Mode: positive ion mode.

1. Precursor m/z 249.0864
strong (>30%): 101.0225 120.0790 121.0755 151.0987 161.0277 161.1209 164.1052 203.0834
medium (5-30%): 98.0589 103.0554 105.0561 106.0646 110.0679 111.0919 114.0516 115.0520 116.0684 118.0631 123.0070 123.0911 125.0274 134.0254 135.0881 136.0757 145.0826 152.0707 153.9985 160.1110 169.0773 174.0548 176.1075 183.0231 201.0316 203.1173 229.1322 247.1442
Neutral losses: CH2O2 to 203.0834, C2H5NO2 to 174.0548. Small ions: 116.0684 C5H10NO2+, 111.0919 C6H11N2+. Ranked ion formulas (unconfirmed): C9H17N2O4S+, score 0.17. It comes off at 2.3 min.

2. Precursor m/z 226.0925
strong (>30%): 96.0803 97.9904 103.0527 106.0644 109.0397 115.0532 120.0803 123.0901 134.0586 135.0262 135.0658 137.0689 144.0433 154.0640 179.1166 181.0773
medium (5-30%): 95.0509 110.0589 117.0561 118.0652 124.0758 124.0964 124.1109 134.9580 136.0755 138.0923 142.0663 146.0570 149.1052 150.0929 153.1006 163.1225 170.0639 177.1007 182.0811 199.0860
Small ions: 138.0923 C8H12NO+. It comes off at 4.1 min.

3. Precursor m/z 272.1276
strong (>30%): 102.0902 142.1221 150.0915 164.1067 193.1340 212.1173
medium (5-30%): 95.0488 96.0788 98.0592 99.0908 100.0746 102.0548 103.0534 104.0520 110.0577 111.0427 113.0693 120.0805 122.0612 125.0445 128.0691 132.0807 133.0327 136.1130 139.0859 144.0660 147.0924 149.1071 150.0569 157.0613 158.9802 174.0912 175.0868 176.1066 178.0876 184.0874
Small ions: 136.1130 C9H14N+, 102.0548 C4H8NO2+, 99.0908 C5H11N2+. It comes off at 1.9 min.

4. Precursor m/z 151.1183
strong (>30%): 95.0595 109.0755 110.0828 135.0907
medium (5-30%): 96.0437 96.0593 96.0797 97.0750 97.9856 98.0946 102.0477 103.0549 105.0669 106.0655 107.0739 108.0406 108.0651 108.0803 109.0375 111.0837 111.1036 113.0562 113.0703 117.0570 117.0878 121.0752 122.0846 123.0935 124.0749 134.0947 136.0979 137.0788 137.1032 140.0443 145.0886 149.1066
Small ions: 98.0946 C6H12N+. It comes off at 1.7 min.

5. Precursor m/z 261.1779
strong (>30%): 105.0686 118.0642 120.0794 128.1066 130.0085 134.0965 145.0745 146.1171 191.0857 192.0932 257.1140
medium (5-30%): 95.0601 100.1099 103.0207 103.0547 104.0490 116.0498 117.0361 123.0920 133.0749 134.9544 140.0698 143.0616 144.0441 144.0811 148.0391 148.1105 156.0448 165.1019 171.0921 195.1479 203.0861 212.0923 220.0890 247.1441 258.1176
Small ions: 100.1099 C6H14N+. It comes off at 4.0 min.

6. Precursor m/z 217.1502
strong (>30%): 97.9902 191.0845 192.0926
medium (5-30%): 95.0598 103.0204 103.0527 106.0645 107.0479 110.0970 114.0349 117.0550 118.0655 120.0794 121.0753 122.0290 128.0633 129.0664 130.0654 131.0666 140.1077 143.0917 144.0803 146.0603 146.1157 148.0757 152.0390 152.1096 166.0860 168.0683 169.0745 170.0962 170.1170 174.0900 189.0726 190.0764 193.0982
Small ions: 110.0970 C7H12N+. It comes off at 4.0 min.

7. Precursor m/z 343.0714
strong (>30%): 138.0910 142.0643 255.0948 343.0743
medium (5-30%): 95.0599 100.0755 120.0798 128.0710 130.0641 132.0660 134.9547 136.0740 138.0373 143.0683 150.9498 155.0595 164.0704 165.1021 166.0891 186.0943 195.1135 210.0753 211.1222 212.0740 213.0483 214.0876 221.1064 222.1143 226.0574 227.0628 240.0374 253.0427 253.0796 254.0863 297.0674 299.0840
Neutral losses: CO2 to 299.0840, CH2O2 to 297.0674. It comes off at 4.3 min.

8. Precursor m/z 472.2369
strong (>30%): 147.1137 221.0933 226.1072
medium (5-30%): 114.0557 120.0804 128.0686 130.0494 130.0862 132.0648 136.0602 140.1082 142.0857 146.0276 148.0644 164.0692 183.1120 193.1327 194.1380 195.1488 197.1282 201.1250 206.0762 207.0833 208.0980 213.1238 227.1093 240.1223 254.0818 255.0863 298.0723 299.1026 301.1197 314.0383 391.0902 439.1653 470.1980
Small ions: 114.0557 C5H8NO2+. It comes off at 4.1 min.

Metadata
Organism: Photorhabdus or Xenorhabdus
MS platform: impact
Study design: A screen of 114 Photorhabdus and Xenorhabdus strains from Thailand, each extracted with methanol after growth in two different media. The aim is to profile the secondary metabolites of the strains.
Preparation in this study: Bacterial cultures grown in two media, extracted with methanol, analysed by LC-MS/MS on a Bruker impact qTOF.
Extract: methanol
Method: Bruker impact qTOF LC-MS/MS
Material: bacterial culture extract
Dataset: PhotoXeno Thai screen
Tags: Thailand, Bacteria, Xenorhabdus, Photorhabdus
